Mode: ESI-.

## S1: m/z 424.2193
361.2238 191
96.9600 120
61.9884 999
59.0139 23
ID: Candidate ion formulas, none certain: C18H34NO10-, score 0.83; C19H38NO5S2-, score 0.15. Energy setting: 27.5.

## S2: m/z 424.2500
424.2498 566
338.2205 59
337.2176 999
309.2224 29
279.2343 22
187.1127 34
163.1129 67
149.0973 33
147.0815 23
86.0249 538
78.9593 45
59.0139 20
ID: Best ion formula, uncertain: C26H34NO4-. Energy setting: 27.5.
Peaks: 86.0249 = C3H4NO2-; 163.1129 = C11H15O-; 337.2176 = C23H29O2-; 424.2498 = C26H34NO4- precursor

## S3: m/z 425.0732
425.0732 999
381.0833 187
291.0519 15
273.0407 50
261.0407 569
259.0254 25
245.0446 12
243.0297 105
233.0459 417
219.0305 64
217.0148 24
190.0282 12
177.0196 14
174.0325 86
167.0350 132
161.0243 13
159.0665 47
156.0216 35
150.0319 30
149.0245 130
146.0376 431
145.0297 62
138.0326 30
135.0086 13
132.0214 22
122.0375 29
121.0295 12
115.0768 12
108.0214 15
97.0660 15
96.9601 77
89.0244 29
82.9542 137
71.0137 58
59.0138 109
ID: Precursor loses CO2 to 381.0833. Fragments with one fitting formula: 89.0244 C3H5O3-, 71.0137 C3H3O2-, 59.0138 C2H3O2-. Candidate ion formulas, none certain: C19H21O7S2-, score 0.20. Energy setting: 27.5.

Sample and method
Study organism: Glycine max
Acquired on: Q Exactive
Study: Reference metabolome of Glycine max, several tissues, redundant spectra removed
